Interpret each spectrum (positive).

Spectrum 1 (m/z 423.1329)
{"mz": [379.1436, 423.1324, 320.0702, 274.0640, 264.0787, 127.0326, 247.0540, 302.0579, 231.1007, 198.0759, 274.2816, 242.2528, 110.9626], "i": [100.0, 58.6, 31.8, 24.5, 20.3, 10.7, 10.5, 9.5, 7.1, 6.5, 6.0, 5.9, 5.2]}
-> Tentative formulas, best first: C18H23N4O6S+ (85% of fragment height). Losses from the precursor: CO2 to 379.1436. Observed at 85 s.

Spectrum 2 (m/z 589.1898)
{"mz": [589.1877, 201.0369, 379.0988, 185.0421, 232.0700, 113.0210, 219.0618, 423.4494, 249.8525, 321.2730, 578.7084, 102.8862, 91.1131, 161.9395], "i": [100.0, 56.8, 18.5, 17.3, 9.1, 7.5, 6.2, 5.1, 4.9, 4.8, 4.6, 4.0, 3.9, 3.9], "label": ["C27H34NaO13+ (precursor)", "C6H10NaO6+", "C16H20NaO9+", "C6H10NaO5+", "C11H13NaO4+•", "C3H6NaO3+", "C10H12NaO4+", "", "", "", "", "", "", ""]}
-> Ion C27H34NaO13+, likely [M+Na]+ of C27H34O13; structure open. Estimated probability 0.84. Observed at 157 s.

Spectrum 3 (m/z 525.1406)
{"mz": [525.1379, 331.0810, 329.0657, 299.0549, 284.0677, 330.0721, 312.0630, 151.0387, 255.0648, 256.0748, 301.0723, 495.1326, 315.0516, 153.0184, 287.0567, 241.0501, 394.3326, 127.9634, 190.1062, 328.8894], "i": [100.0, 81.9, 79.5, 56.4, 42.6, 27.7, 21.4, 19.2, 9.3, 7.4, 6.9, 6.7, 6.6, 6.5, 5.2, 5.0, 4.7, 4.3, 4.2, 4.1], "label": ["C27H25O11+ (precursor)", "C17H15O7+", "C17H13O7+", "C16H11O6+", "C16H12O5+•", "C17H14O7+•", "C17H12O6+•", "C8H7O3+", "C15H11O4+", "", "C16H13O6+", "", "C16H11O7+", "C7H5O4+", "C15H11O6+", "C14H9O4+", "", "", "", ""]}
-> Ion C27H25O11+, likely [M+H]+ of C27H24O11; structure open. Estimated probability 0.80. Observed at 236 s.
Structure candidates for C27H24O11 [M+H]+, most likely first: 0.20 COc1cc(C(=O)C(CO)Oc2c(OC)cc(-c3cc(=O)c4c(O)cc(O)cc4o3)cc2OC)ccc1O (in silico) | 0.80 something else

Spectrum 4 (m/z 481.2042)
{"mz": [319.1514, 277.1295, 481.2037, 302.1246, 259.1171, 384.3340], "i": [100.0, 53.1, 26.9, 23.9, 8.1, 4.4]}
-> Tentative formulas, best first: C19H33N2O12+ (92% of fragment height). Losses from the precursor: C6H10O5 to 319.1514. Observed at 75 s.

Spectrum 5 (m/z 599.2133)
{"mz": [147.0442, 371.1126, 181.0498, 387.1444, 119.0493, 179.0703, 191.0701, 177.0913, 91.0542, 273.2474], "i": [100.0, 67.0, 25.9, 10.1, 9.5, 8.2, 6.9, 3.5, 2.5, 2.1], "label": ["C9H7O2+", "C20H19O7+", "C9H9O4+", "C21H23O7+", "C8H7O+", "C10H11O3+", "C11H11O3+", "", "", ""]}
-> Ion C31H35O12+, likely [M+H]+ of C31H34O12; structure open. Another ion of the same compound would help confirm this. Estimated probability 0.79. Observed at 216 s.

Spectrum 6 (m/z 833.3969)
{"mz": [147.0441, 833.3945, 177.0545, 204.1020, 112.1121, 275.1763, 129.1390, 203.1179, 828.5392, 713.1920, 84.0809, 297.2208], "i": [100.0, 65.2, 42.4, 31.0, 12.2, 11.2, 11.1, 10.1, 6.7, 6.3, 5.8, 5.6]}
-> Small ions: 129.1390 C7H17N2+, 112.1121 C7H14N+, 84.0809 C5H10N+. Observed at 150 s.

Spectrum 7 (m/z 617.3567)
{"mz": [581.3803, 84.0808, 216.1231, 120.0575, 367.2603, 166.1589, 123.1165, 617.3536, 159.0658, 533.4362, 102.0915, 298.2004, 95.8700, 140.0690, 244.0896, 224.0342, 257.0197, 308.3183, 136.8847, 81.0704], "i": [100.0, 58.9, 50.0, 39.5, 26.3, 26.1, 18.5, 8.2, 6.6, 5.6, 5.6, 5.4, 5.2, 5.0, 4.8, 4.4, 4.4, 4.2, 4.1, 4.0], "label": ["", "C5H10N+", "C10H18NO4+", "C8H8O+•", "C20H35N2O4+", "C11H20N+", "C9H15+", "C32H49N4O8+ (precursor)", "", "", "C5H12NO+", "C16H28NO4+", "", "", "", "", "", "", "", ""]}
-> Best ion formula, uncertain: C32H49N4O8+. Another ion of the same compound would help confirm this. Estimated probability 0.62. Observed at 153 s.

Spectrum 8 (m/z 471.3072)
{"mz": [102.0914, 471.3056, 123.1169, 184.1694, 81.0703, 440.4243, 273.0144, 362.1477, 123.1252, 84.0808, 467.9540, 244.0952, 113.9233, 93.9030], "i": [100.0, 36.9, 20.8, 5.5, 4.4, 3.2, 3.0, 3.0, 2.9, 2.9, 2.7, 2.6, 2.5, 2.5], "label": ["C5H12NO+", "C24H43N2O7+ (precursor)", "C9H15+", "C11H22NO+", "C6H9+", "", "", "", "", "", "", "", "", ""]}
-> Ion C24H43N2O7+, likely [M+H]+ of C24H42N2O7; structure open. Estimated probability 0.78. Observed at 229 s.

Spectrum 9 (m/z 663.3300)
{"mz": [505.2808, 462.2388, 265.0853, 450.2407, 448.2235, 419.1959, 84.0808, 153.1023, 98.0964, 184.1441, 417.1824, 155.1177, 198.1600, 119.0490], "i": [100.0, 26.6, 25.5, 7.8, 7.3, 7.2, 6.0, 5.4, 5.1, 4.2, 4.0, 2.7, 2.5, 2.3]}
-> Small ions: 153.1023 C8H13N2O+, 98.0964 C6H12N+, 84.0808 C5H10N+. Observed at 139 s.

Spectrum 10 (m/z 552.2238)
{"mz": [177.0548, 213.0550, 312.1222, 121.0647, 337.1063, 305.0821, 145.0284, 201.0548, 179.0705, 161.0590, 162.0675, 192.0661, 162.8530, 451.3189, 141.8591, 161.9746, 140.8400], "i": [100.0, 37.2, 24.5, 22.0, 21.8, 12.2, 9.1, 5.4, 4.8, 4.8, 4.8, 4.6, 4.3, 4.3, 3.7, 3.4, 3.3], "label": ["C10H9O3+", "C13H9O3+", "C18H18NO4+", "C8H9O+", "C20H17O5+", "C19H13O4+", "C9H5O2+", "C12H9O3+", "C10H11O3+", "C10H9O2+", "", "C10H10NO3+", "", "", "", "", ""]}
-> Best ion formula, uncertain: C30H34NO9+. Another ion of the same compound would help confirm this. Estimated probability 0.58. Observed at 216 s.

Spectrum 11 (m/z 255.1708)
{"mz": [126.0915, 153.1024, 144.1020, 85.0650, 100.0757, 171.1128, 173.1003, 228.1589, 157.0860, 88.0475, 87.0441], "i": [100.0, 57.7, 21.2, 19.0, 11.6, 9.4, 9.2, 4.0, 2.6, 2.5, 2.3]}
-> Tentative formulas, best first: C13H23N2O3+ (89% of fragment height). The first would be C13H22N2O3 as [M+H]+. Assuming C13H23N2O3+: fragments: 228.1589 C12H22NO3+, 171.1128 C8H15N2O2+, 153.1024 C8H13N2O+, 144.1020 C7H14NO2+, 126.0915 C7H12NO+, 100.0757 C5H10NO+, 85.0650 C5H9O+. Observed at 218 s.

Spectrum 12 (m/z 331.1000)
{"mz": [331.0992, 169.0497, 287.1087, 314.2132, 208.9749], "i": [100.0, 42.6, 13.0, 6.5, 5.7], "label": ["C12H20NaO9+ (precursor)", "C8H9O4+", "C11H20NaO7+", "", ""]}
-> Best ion formula, uncertain: C12H20NaO9+. Estimated probability 0.83. Observed at 71 s.

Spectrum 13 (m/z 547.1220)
{"mz": [547.1216, 352.0555, 201.0523, 187.0368, 202.1071, 102.0911, 147.0438, 218.0547, 123.1167, 348.0661, 143.9646, 430.0995], "i": [100.0, 56.2, 22.8, 10.3, 9.7, 8.4, 7.8, 7.1, 6.2, 5.8, 5.5, 5.4], "label": ["C27H24NaO11+ (precursor)", "C17H13NaO7+•", "C10H10NaO3+", "C9H8NaO3+", "", "", "C9H7O2+", "C10H11NaO4+•", "C9H15+", "", "", ""]}
-> Ion C27H24NaO11+, likely [M+Na]+ of C27H24O11; structure open. A better scan would help confirm this. Estimated probability 0.86. Observed at 235 s.

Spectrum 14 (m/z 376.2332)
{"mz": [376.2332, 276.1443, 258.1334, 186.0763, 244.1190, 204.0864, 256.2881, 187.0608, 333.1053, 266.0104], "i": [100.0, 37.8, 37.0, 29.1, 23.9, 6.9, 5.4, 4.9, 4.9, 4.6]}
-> Tentative formulas, best first: C18H34NO7+ (80% of fragment height). Assuming C18H34NO7+: fragment formulas: 276.1443 C12H22NO6+, 258.1334 C12H20NO5+, 244.1190 C11H18NO5+, 204.0864 C8H14NO5+, 187.0608 C8H11O5+, 186.0763 C8H12NO4+. Observed at 83 s.

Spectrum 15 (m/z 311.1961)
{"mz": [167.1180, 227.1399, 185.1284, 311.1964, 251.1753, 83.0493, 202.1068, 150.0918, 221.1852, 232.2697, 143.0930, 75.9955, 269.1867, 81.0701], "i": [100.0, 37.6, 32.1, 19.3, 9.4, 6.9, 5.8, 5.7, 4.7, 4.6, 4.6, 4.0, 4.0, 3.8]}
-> Tentative formulas, best first: C16H27N2O4+ (86% of fragment height). The first would be C16H26N2O4 as [M+H]+. Assuming C16H27N2O4+: main product ions: 251.1753 C14H23N2O2+, 227.1399 C11H19N2O3+, 202.1068 C9H16NO4+, 185.1284 C9H17N2O2+, 167.1180 C9H15N2O+, 150.0918 C9H12NO+, 83.0493 C5H7O+. Observed at 238 s.

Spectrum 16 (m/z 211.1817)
{"mz": [85.1012, 86.0966, 184.1697, 80.9481, 100.1122, 183.1497, 98.0600, 211.1803, 138.1279, 205.8246, 151.1127, 150.0241], "i": [100.0, 93.5, 66.3, 39.4, 32.1, 18.1, 17.6, 10.0, 8.6, 8.0, 7.3, 6.8], "label": ["C6H13+", "C5H12N+", "C11H22NO+", "", "C6H14N+", "C10H19N2O+", "C5H8NO+", "C12H23N2O+ (precursor)", "C9H16N+", "", "C10H15O+", ""]}
-> Best ion formula, uncertain: C12H23N2O+. A better scan would help confirm this. Estimated probability 0.60. Observed at 240 s.

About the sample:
Organism: Zea mays
MS platform: Q-Exactive
Preparation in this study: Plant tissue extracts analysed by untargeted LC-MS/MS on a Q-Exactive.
Sample metadata: time: time point T4; treatment: uninoculated control; material: root
Project: Corn Time Laps II
Tags: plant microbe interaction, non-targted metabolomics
